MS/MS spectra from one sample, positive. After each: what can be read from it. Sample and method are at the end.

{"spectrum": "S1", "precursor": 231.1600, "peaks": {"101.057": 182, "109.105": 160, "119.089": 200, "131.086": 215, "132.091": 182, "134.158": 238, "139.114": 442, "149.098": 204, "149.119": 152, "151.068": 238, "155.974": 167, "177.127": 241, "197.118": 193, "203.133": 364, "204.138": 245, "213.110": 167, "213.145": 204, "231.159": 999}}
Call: The ion is C12H23O4+. A better scan would help confirm this. Much of the strong signal is not assigned to this ion. Elutes at 4.8 min.

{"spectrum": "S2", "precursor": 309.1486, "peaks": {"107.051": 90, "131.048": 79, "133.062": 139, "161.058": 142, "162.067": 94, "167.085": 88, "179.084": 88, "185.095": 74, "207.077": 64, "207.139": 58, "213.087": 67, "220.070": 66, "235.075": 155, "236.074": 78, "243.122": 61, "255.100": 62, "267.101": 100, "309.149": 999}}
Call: Tentative composition C20H21O3+. Elutes at 5.0 min.

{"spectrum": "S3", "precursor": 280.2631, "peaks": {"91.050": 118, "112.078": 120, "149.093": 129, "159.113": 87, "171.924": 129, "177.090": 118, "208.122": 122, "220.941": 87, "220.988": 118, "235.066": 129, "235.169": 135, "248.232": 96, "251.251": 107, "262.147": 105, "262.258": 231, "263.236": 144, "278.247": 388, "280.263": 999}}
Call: Tentative composition C18H34NO+. A better scan would help confirm this. Elutes at 5.0 min.

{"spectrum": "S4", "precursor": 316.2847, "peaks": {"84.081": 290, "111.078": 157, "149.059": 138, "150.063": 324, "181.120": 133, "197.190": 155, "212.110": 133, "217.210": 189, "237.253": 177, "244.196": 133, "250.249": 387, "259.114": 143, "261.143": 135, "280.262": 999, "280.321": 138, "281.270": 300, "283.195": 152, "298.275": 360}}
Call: The ion is C18H38NO3+. Much of the strong signal is not assigned to this ion. Elutes at 5.0 min.

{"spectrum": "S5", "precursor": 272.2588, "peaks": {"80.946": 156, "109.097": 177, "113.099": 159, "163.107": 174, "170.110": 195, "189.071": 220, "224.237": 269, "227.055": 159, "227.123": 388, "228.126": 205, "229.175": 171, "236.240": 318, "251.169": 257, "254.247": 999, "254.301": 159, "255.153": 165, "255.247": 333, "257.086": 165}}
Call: The ion is C16H34NO2+. Much of the strong signal is not assigned to this ion. Elutes at 5.1 min.

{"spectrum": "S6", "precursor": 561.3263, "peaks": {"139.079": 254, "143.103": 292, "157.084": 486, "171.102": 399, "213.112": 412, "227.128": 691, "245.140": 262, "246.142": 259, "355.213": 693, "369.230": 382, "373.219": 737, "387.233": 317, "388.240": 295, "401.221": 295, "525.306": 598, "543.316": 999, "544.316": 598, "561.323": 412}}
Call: The ion is C28H49O11+. A better scan would help confirm this. Elutes at 5.1 min.

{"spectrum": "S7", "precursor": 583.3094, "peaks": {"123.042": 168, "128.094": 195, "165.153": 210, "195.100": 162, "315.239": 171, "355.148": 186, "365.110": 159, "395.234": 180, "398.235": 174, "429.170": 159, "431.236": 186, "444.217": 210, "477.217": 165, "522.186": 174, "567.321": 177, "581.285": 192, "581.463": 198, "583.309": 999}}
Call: Tentative composition C28H48NaO11+. Another ion of the same compound would help confirm this. Elutes at 5.1 min.

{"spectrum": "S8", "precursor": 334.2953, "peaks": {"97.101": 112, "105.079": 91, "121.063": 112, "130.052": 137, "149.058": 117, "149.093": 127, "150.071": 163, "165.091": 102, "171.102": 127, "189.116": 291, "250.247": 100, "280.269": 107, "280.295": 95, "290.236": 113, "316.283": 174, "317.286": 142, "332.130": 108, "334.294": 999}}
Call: Tentative composition C18H40NO4+. A better scan would help confirm this. Elutes at 5.1 min.

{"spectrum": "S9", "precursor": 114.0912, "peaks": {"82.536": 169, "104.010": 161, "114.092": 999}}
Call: Tentative composition C6H12NO+. A better scan would help confirm this. Elutes at 5.2 min.

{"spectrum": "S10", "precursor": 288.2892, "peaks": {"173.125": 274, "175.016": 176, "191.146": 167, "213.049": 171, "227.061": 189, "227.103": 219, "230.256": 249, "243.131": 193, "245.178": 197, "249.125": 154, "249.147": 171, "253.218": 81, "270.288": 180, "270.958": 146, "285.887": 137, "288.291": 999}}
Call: The ion is C17H38NO2+. A better scan would help confirm this. Much of the strong signal is not assigned to this ion. Elutes at 5.2 min.

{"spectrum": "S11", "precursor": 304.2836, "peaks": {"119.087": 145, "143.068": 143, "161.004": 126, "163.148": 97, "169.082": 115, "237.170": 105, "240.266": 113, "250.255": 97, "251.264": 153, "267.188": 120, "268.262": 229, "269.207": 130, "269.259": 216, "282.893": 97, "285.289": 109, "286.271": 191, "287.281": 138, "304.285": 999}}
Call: The ion is C17H38NO3+. A better scan would help confirm this. Elutes at 5.2 min.

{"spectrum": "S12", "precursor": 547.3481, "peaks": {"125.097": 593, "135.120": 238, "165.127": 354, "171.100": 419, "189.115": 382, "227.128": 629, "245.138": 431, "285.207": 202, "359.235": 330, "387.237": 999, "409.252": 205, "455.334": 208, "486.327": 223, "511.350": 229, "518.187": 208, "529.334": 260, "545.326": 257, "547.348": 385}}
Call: Small ions: 125.097 C8H13O+. No formula scored well. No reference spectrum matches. Elutes at 5.2 min.

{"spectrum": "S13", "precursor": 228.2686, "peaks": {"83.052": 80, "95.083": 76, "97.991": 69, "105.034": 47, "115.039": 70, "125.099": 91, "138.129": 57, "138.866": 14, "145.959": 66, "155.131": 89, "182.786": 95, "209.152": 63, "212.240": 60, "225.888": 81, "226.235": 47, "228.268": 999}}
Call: Tentative composition C15H34N+. A better scan would help confirm this. Elutes at 5.2 min.

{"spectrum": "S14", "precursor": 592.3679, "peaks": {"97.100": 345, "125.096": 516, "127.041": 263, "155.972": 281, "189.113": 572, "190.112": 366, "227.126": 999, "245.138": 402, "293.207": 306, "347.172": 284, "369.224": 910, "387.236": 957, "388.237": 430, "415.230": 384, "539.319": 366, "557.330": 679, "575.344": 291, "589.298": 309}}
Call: Tentative composition C29H54NO11+. Another ion of the same compound would help confirm this. Elutes at 5.3 min.

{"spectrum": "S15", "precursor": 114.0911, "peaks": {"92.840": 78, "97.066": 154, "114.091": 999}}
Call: Tentative composition C6H12NO+. A better scan would help confirm this. Elutes at 5.3 min.

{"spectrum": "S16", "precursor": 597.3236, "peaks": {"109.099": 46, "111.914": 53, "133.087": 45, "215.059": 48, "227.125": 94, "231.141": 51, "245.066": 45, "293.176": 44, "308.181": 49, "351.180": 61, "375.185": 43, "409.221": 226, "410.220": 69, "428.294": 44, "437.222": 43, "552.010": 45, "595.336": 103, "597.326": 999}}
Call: The ion is C29H50NaO11+. Another ion of the same compound would help confirm this. Elutes at 5.3 min.

{"spectrum": "S17", "precursor": 371.3266, "peaks": {"83.052": 107, "95.086": [85, "C7H11+"], "141.088": 83, "150.004": 86, "205.110": 92, "211.204": 92, "229.075": 88, "236.167": 88, "240.060": 76, "268.264": [999, "C17H34NO+ loss of C4H9NO2"], "269.271": 177, "276.120": 78, "294.229": 79, "297.738": 96, "305.169": 92, "333.246": 88, "357.166": 78, "371.328": [138, "precursor"]}}
Call: Tentative composition C21H43N2O3+. Estimated probability 0.67. Elutes at 5.4 min.

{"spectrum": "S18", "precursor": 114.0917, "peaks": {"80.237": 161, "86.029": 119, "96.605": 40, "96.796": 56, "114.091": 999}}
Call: Tentative composition C6H12NO+. A better scan would help confirm this. Elutes at 5.4 min.

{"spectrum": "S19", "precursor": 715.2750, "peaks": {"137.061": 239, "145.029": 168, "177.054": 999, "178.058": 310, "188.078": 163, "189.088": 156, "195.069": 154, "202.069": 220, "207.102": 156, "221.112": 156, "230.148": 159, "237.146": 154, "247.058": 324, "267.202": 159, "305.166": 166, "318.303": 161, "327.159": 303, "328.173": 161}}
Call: The ion is C40H43O12+. A better scan would help confirm this. Elutes at 5.5 min.

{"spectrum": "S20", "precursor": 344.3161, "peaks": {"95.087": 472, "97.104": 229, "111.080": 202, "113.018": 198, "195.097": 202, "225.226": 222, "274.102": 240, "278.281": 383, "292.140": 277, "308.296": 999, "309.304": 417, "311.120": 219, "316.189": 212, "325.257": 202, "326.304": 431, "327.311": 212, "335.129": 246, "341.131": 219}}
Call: The ion is C20H42NO3+. Much of the strong signal is not assigned to this ion. Elutes at 5.5 min.

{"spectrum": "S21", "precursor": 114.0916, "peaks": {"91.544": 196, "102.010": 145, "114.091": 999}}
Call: The ion is C6H12NO+. A better scan would help confirm this. Elutes at 5.5 min.

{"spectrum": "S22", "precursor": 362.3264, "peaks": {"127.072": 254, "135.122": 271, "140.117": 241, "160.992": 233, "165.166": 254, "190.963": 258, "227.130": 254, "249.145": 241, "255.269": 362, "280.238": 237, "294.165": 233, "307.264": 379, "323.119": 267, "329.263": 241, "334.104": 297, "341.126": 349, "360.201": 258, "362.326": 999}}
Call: Tentative composition C20H44NO4+. Much of the strong signal is not assigned to this ion. Elutes at 5.6 min.

{"spectrum": "S23", "precursor": 332.1499, "peaks": {"86.893": 39, "105.033": [119, "C7H5O+"], "126.101": 31, "143.060": 30, "149.060": [999, "C9H9O2+ loss of C9H13NO3"], "150.065": 104, "151.109": 33, "179.143": [45, "C12H19O+ loss of C6H3NO4"], "295.225": 33, "315.130": 48, "316.133": 38}}
Call: Tentative composition C18H22NO5+. A better scan would help confirm this. Estimated probability 0.78. Elutes at 5.6 min.

{"spectrum": "S24", "precursor": 376.1750, "peaks": {"105.032": 117, "106.035": 64, "141.171": 81, "149.060": [999, "C9H9O2+"], "150.066": 315, "170.922": 60, "185.126": 76, "219.216": 62, "229.190": 66, "243.144": 80, "267.159": [88, "C15H23O4+ loss of C5H3NO2"], "294.117": 72, "300.272": 86, "302.107": 63, "339.192": 58, "343.703": 79, "359.146": 81, "367.855": 72}}
Call: [M+NH4]+ of C20H22O6, probably Triethylene glycol dibenzoate, O=C(OCCOCCOCCOC(=O)c1ccccc1)c1ccccc1. Class: Benzene and substituted derivatives. A better scan would help confirm this. Estimated probability 0.89. Elutes at 5.6 min.
Ranked candidates for C20H22O6 [M+NH4]+: Triethylene glycol dibenzoate, O=C(OCCOCCOCCOC(=O)c1ccccc1)c1ccccc1 0.89; not listed 0.11

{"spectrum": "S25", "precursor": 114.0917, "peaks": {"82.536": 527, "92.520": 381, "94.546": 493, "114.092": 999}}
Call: Tentative composition C6H12NO+. A better scan would help confirm this. Much of the strong signal is not assigned to this ion. Elutes at 5.7 min.

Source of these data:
Source: Homo sapiens
MS platform: maXis
Method: C18 reverse phase, ESI positive, maXis
Extract: ethanol-water (1:1)
Material: skin swab
Clinical group: healthy
Study: Metabolites of psoriasis vs healthy skin Pilot study
MassIVE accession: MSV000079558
